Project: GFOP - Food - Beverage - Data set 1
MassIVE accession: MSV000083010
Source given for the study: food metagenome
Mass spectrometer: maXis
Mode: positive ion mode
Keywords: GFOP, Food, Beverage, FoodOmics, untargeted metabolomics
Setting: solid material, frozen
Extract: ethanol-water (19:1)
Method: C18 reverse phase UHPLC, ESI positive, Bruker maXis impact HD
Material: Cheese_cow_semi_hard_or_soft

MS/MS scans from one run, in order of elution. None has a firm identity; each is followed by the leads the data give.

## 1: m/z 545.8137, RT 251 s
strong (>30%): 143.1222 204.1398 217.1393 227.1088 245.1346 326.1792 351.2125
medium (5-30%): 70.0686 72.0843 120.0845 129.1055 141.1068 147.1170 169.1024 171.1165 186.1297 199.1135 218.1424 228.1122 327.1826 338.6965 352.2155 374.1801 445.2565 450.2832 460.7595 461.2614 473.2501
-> By mass alone: 171.1165 C13H15+, 147.1170 C11H15+.

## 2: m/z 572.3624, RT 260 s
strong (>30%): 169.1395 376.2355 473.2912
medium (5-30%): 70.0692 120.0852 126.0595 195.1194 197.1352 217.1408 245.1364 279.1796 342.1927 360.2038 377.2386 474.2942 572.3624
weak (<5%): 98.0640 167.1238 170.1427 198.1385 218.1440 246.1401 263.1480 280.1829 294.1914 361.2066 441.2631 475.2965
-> Best ion formula, uncertain: C27H50N5O8+. A better scan would help confirm this.
Fragment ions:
  279.1796 = C13H27O6+
  342.1927 = C17H28NO6+
  360.2038 = C17H30NO7+
  376.2355 = C21H32N2O4+•
  473.2912 = C26H39N3O5+•
  572.3624 = C27H50N5O8+ (precursor)

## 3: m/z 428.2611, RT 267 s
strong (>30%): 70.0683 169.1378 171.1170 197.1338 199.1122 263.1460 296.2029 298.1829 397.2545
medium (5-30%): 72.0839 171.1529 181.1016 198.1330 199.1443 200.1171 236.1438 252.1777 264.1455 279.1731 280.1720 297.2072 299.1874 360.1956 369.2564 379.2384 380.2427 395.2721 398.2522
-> Mass differences fit CH2O to 398.2522. By mass alone: 171.1170 C13H15+.

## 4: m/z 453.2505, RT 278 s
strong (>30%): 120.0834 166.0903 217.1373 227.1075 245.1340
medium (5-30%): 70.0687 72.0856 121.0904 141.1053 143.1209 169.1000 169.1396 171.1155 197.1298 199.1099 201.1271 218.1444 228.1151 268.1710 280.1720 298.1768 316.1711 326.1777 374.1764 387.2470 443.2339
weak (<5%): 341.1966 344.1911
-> Best ion formula, uncertain: C23H34N4NaO4+. This ion alone may not settle the call. Much of the strong signal is not assigned to this ion.

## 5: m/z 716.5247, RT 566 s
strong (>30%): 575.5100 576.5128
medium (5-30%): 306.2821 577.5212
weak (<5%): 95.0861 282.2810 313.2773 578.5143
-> Composition C39H75NO8P+; not identified further.

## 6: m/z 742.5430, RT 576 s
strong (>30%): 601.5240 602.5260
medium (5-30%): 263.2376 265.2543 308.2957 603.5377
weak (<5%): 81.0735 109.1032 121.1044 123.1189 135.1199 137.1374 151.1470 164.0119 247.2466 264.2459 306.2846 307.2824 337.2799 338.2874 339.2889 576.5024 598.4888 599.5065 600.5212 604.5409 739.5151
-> Composition C41H77NO8P+; not identified further.

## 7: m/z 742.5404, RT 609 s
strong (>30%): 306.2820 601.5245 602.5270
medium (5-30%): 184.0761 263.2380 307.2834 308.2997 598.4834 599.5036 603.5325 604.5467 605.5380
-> Composition C41H77NO8P+; not identified further.

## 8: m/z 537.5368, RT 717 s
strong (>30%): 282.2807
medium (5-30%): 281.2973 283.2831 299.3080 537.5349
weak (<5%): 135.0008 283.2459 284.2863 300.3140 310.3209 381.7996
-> [M+H]+ of C34H68N2O2; a weak lead is N-[2-(hexadecanoylamino)ethyl]hexadecanamide, CCCCCCCCCCCCCCCC(=O)NCCNC(=O)CCCCCCCCCCCCCCC or something close to it. A better scan would help confirm this.
Fragment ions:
  282.2807 = C18H36NO+
  537.5349 = C34H69N2O2+ (precursor)
Ranked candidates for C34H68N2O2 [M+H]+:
  0.60 N-[2-(hexadecanoylamino)ethyl]hexadecanamide, CCCCCCCCCCCCCCCC(=O)NCCNC(=O)CCCCCCCCCCCCCCC
  0.40 none of these
